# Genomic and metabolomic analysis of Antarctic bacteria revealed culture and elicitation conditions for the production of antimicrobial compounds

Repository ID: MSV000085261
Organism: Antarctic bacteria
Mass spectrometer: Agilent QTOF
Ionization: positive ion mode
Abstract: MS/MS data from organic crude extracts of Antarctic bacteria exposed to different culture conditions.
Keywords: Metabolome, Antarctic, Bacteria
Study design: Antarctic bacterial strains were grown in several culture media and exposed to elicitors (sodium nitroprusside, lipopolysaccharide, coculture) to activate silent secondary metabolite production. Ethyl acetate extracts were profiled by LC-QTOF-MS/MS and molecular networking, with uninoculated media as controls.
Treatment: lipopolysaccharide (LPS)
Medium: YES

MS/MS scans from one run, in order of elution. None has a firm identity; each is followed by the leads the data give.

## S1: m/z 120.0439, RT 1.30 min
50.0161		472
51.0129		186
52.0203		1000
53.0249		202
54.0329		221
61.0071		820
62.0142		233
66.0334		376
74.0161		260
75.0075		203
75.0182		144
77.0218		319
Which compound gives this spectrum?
Ion C7H6NO+, likely [M+H]+ of C7H5NO; structure open. This scan alone may not settle the call.
Fragment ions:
  54.0329 C3H4N+
  66.0334 C4H4N+

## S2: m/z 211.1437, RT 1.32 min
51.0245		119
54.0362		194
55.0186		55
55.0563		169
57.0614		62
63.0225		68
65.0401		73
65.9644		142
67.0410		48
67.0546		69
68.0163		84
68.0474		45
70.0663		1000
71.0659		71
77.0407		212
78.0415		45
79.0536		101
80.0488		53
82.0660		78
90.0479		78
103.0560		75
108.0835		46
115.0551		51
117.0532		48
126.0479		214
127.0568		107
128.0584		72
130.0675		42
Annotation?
Ion C11H19N2O2+, likely [M+H]+ of C11H18N2O2; structure open. Some main peaks are unassigned, so the spectrum may be mixed.

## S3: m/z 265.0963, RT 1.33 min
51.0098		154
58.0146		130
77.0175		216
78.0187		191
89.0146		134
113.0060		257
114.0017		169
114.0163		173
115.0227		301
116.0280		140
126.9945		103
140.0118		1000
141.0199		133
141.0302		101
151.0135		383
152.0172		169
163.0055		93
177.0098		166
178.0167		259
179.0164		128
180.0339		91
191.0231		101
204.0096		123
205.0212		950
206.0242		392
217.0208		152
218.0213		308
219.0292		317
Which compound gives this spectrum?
Tentative composition C16H13N2O2+. This scan alone may not settle the call. Some main peaks are unassigned, so the spectrum may be mixed.

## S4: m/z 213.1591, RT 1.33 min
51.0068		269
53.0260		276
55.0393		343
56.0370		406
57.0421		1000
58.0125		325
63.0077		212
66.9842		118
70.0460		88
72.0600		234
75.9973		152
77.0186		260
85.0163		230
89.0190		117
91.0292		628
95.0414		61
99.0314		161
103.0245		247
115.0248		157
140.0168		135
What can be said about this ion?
Tentative composition C11H21N2O2+. This scan alone may not settle the call. Some main peaks are unassigned, so the spectrum may be mixed.

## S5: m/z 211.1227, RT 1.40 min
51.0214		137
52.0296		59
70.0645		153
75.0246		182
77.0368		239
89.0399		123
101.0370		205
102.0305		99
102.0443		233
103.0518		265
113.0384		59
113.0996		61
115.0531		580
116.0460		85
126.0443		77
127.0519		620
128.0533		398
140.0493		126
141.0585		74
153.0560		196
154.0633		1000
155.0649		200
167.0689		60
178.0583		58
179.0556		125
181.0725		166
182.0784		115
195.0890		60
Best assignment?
Tentative composition C14H15N2+. This scan alone may not settle the call.
Fragment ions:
  51.0214 C4H3+
  70.0645 C4H8N+
  77.0368 C6H5+
  89.0399 C7H5+
  101.0370 C8H5+
  113.0384 C9H5+
  115.0531 C9H7+
  140.0493 C10H6N+
  154.0633 C11H8N+

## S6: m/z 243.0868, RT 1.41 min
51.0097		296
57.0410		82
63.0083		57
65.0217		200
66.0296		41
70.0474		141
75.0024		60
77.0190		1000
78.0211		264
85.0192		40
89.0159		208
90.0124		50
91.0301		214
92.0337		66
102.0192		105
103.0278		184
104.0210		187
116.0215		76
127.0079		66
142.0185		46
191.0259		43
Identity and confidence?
Composition C12H11N4O2+; not identified further. This scan alone may not settle the call. Some main peaks are unassigned, so the spectrum may be mixed.

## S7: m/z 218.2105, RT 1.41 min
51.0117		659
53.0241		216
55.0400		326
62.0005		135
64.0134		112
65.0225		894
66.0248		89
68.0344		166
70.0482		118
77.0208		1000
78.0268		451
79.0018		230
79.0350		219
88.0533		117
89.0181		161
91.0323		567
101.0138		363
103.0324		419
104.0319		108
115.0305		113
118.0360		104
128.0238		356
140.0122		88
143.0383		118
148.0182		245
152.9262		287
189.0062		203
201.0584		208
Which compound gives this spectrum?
Tentative composition C12H28NO2+. This scan alone may not settle the call. Some main peaks are unassigned, so the spectrum may be mixed.

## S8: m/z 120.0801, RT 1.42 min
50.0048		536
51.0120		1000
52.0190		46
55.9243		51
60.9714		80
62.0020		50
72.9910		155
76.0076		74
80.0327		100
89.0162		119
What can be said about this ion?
Tentative composition C8H10N+. This scan alone may not settle the call. Some main peaks are unassigned, so the spectrum may be mixed.

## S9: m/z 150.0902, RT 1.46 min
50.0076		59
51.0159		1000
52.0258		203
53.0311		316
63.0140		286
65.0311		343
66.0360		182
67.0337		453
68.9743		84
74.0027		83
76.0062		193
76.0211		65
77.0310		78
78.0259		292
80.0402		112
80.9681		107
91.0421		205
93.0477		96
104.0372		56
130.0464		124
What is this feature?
Tentative composition C9H12NO+. This scan alone may not settle the call. Some main peaks are unassigned, so the spectrum may be mixed.

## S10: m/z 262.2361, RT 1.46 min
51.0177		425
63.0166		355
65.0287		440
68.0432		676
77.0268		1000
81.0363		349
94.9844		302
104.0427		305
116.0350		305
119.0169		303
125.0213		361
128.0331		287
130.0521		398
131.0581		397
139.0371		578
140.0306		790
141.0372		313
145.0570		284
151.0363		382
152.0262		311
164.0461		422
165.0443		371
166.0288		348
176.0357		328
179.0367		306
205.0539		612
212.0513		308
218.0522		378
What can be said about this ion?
Tentative composition C14H32NO3+. This scan alone may not settle the call. Some main peaks are unassigned, so the spectrum may be mixed.

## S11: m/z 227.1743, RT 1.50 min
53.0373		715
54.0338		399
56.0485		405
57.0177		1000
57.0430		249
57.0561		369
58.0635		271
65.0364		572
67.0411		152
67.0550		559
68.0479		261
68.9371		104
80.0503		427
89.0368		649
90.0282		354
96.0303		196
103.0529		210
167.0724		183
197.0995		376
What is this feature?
Tentative composition C12H23N2O2+. This scan alone may not settle the call.
Fragment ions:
  53.0373 C4H5+
  54.0338 C3H4N+
  56.0485 C3H6N+
  57.0430 C2H5N2+
  58.0635 C3H8N+
  67.0550 C5H7+
  68.0479 C4H6N+
  80.0503 C5H6N+
  89.0368 C7H5+
  103.0529 C8H7+
Structure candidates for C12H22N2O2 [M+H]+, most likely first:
  1-N,2-N-bis(prop-2-enoxy)cyclohexane-1,2-diamine, C=CCONC1CCCCC1NOCC=C (10%)
  CC(=NOCC(O)CNC(C)(C)C)C1C=C1 (in silico) (8%)
  something else (82%)

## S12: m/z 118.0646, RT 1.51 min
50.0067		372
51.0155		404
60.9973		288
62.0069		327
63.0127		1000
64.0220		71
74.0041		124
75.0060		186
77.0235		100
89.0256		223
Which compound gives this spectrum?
Tentative composition C8H8N+. Some main peaks are unassigned, so the spectrum may be mixed.

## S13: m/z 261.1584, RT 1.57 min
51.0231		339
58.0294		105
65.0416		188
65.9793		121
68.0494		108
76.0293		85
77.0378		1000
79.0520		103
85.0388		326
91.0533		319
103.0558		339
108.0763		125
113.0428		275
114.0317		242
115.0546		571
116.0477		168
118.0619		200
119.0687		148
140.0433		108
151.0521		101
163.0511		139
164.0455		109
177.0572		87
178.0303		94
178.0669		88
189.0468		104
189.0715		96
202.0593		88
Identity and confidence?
Ion C15H21N2O2+, likely [M+H]+ of C15H20N2O2; structure open. This scan alone may not settle the call.
Fragment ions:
  51.0231 C4H3+
  58.0294 C2H4NO+
  68.0494 C4H6N+
  77.0378 C6H5+
  85.0388 C3H5N2O+
  91.0533 C7H7+
  115.0546 C9H7+
  116.0477 C8H6N+
  151.0521 C12H7+
  163.0511 C8H7N2O2+

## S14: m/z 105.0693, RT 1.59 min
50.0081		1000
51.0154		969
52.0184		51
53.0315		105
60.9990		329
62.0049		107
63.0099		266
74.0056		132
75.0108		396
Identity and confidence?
Composition C8H9+; not identified further. Some main peaks are unassigned, so the spectrum may be mixed.

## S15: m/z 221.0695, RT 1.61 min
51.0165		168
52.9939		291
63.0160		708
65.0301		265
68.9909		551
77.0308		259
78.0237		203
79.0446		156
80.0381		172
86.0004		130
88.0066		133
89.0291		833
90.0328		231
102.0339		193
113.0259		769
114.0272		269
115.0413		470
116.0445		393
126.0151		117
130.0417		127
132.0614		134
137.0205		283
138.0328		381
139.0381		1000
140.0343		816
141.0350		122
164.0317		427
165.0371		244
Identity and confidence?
Composition C14H9N2O+; not identified further. This scan alone may not settle the call. Some main peaks are unassigned, so the spectrum may be mixed.

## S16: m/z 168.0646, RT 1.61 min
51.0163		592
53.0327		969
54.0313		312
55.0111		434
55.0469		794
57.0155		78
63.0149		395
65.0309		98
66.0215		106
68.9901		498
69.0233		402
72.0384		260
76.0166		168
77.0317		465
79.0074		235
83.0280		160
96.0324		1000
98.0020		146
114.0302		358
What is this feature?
Tentative composition C8H10NO3+. This scan alone may not settle the call. Some main peaks are unassigned, so the spectrum may be mixed.

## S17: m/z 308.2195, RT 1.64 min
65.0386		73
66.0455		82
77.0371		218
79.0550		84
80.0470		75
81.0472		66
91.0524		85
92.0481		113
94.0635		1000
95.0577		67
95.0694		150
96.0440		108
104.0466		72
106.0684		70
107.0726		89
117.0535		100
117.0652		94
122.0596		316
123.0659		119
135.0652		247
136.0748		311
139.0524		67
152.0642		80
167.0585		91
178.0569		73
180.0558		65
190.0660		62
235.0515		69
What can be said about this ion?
Tentative composition C18H30NO3+.
Fragment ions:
  65.0386 C5H5+
  77.0371 C6H5+
  79.0550 C6H7+
  91.0524 C7H7+
  92.0481 C6H6N+
  94.0635 C6H8N+
  96.0440 C5H6NO+
  117.0535 C5H9O3+
  122.0596 C7H8NO+
  136.0748 C8H10NO+
  139.0524 C11H7+

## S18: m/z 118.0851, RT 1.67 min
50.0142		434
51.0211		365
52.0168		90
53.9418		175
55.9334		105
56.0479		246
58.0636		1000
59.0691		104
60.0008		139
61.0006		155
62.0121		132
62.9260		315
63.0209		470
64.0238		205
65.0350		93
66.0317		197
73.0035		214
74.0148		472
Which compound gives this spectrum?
Tentative composition C5H12NO2+. Some main peaks are unassigned, so the spectrum may be mixed.

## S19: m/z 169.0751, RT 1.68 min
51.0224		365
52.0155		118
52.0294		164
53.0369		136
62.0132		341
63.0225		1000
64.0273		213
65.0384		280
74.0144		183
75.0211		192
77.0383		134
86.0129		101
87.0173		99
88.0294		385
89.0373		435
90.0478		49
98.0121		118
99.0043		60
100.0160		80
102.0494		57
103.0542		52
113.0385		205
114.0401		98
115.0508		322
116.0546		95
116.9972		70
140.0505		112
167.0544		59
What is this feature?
Tentatively Norharman, c1ccc2c(c1)[nH]c1cnccc12 (C11H8N2, [M+H]+).
Fragment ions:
  51.0224 C4H3+
  53.0369 C4H5+
  63.0225 C5H3+
  65.0384 C5H5+
  77.0383 C6H5+
  89.0373 C7H5+
  103.0542 C8H7+
  113.0385 C9H5+
  140.0505 C10H6N+
Structure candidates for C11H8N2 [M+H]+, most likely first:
  Norharman, c1ccc2c(c1)[nH]c1cnccc12 (52%)
  C1=Cc2c[nH]c3cccc(c23)C=N1 (4%)
  something else (44%)
